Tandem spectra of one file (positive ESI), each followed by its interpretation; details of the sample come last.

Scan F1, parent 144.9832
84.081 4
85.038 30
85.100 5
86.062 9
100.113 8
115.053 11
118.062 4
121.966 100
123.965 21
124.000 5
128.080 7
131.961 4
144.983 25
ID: Reads as inorganic or metal-containing ion. Eluted at 8.1 min.

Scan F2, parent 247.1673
86.095 4
107.053 4
107.956 4
121.077 5 C7H9N2+
123.885 4
124.055 4
124.087 100 C6H10N3+
125.085 8
136.038 4
148.084 20
149.091 5
151.053 3
160.074 4
184.108 3
189.112 10 C10H13N4+
189.135 5
206.140 14 C10H16N5+
206.169 6
245.133 4
ID: The ion is C12H19N6+. A better scan would help confirm this. Eluted at 8.2 min.

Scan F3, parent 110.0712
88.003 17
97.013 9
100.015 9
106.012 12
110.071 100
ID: Ion C5H8N3+, likely [M+H]+ of C5H7N3; structure open. Eluted at 8.2 min.

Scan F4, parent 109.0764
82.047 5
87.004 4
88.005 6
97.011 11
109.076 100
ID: Ion formula probably C6H9N2+. Eluted at 8.3 min.

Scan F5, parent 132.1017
86.096 100 C5H12N+
87.014 3
87.086 4
97.008 27
103.053 5
121.964 5
132.103 42 C6H14NO2+ (precursor)
ID: Ion C6H14NO2+, likely [M+H]+ of C6H13NO2; structure open. Likely class: Carboxylic acids and derivatives. A better scan would help confirm this. Eluted at 8.5 min.
Possible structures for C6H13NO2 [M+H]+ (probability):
- Leucine, CC(C)CC(N)C(=O)O: 33%
- something else: 67%

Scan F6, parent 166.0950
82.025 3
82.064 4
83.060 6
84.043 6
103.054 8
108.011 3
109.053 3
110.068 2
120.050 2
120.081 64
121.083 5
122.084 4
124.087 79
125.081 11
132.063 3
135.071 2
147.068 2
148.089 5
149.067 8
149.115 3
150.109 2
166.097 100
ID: Low-mass fragments fit 83.060 C4H7N2+. Formula: undetermined. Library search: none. Eluted at 8.6 min.

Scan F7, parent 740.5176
81.069 3
83.084 4
93.069 2
95.085 8 C7H11+
97.101 3
109.100 3
120.965 11
121.100 2
135.118 3
164.007 25 C2H8NNaO4P+
195.002 3
265.254 3
308.294 8
339.293 3
549.489 4
577.513 5
599.498 4
603.534 100 C37H72NaO4+
604.538 22
605.542 4
697.474 10 C37H71NaO8P+
740.518 79 C39H76NNaO8P+ (precursor)
ID: A weak lead: PE 34:1, C39H76NO8P, [M+Na]+. A better scan would help confirm this. Eluted at 8.6 min.

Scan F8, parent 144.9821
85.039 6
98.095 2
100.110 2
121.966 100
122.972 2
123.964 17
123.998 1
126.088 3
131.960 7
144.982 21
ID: Reads as inorganic or metal-containing ion. Eluted at 8.7 min.

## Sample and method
Organism or sample type: Escherichia coli
Acquired on: maXis 4G
Preparation in this study: Direct injection of untreated culture supernatant (no SPE) on a maXis 4G QTOF mass spectrometer.
This injection: method: direct injection, maXis 4G; extract: untreated, no SPE; setting: American Gut bloom isolates; material: culture supernatant
Study: AMG Bloom Attack untreated supernatant
Repository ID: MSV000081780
